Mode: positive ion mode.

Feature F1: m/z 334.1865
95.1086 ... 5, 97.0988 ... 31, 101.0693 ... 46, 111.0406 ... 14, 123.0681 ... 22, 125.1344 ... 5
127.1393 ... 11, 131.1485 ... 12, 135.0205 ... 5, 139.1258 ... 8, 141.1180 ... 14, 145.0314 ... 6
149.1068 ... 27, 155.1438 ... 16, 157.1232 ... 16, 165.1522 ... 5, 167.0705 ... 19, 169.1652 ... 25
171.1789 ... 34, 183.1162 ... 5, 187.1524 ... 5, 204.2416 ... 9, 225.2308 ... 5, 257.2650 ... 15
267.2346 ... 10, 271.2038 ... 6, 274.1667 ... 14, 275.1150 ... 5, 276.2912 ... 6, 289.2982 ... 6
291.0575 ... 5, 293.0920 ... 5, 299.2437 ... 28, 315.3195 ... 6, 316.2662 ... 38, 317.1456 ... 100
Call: Neutral losses: C2H4O2 to 274.1667. By mass alone: 155.1438 C10H19O+. Retention time: 5 s.

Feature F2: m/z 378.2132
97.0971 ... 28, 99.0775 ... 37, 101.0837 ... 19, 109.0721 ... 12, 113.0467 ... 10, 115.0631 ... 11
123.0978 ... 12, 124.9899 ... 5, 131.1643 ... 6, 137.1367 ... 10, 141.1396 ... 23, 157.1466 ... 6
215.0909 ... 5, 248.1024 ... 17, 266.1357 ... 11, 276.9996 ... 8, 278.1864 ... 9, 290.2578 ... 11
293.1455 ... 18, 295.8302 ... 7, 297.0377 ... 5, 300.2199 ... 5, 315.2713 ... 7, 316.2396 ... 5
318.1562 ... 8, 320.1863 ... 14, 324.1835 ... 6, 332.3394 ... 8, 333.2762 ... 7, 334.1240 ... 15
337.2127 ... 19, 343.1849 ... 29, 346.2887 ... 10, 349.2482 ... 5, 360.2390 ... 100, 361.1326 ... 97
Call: Tentative composition C17H32NO8+. A better scan would help confirm this. Some main peaks are unassigned, so the spectrum may be mixed. Retention time: 6 s.

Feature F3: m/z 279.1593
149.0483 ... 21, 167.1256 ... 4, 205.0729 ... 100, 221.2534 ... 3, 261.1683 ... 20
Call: The ion is C16H23O4+. A better scan would help confirm this. Some main peaks are unassigned, so the spectrum may be mixed. Retention time: 26 s.

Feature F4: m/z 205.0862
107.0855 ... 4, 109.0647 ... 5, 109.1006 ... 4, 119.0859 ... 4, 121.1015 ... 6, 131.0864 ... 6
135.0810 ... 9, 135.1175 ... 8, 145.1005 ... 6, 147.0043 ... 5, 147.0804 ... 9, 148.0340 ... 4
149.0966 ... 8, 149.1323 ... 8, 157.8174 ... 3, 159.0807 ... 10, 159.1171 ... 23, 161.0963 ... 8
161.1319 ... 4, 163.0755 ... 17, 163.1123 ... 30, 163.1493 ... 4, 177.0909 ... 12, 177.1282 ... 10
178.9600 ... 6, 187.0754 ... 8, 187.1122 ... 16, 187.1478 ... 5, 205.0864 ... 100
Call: Tentative composition C12H13O3+. A better scan would help confirm this. Retention time: 26 s.

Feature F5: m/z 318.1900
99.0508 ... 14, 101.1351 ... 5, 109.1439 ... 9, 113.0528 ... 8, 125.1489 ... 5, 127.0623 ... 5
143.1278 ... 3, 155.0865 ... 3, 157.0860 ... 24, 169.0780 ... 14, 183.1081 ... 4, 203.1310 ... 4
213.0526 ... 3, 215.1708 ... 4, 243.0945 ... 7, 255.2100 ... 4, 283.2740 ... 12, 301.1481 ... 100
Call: The ion is C15H28NO6+. A better scan would help confirm this. Some main peaks are unassigned, so the spectrum may be mixed. Retention time: 35 s.

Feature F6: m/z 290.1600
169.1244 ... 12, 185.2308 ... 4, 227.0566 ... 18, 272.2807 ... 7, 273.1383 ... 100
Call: The ion is C13H24NO6+. A better scan would help confirm this. Some main peaks are unassigned, so the spectrum may be mixed. Retention time: 45 s.

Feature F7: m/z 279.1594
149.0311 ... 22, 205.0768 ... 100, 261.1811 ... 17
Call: The ion is C16H23O4+. A better scan would help confirm this. Some main peaks are unassigned, so the spectrum may be mixed. Retention time: 50 s.

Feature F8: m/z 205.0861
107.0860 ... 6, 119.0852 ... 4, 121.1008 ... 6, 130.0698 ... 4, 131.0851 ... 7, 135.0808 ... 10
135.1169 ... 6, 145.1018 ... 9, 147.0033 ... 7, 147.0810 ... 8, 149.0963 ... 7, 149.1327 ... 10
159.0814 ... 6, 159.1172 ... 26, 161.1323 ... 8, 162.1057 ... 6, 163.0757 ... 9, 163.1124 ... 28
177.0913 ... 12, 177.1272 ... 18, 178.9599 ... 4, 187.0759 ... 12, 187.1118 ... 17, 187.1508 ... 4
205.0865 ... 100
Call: Tentative composition C12H13O3+. A better scan would help confirm this. Retention time: 50 s.

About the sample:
Mass spectrometer: LTQ Velos ETD
Method: lipidomics LC-MS/MS positive mode
Run type: pooled QC
Data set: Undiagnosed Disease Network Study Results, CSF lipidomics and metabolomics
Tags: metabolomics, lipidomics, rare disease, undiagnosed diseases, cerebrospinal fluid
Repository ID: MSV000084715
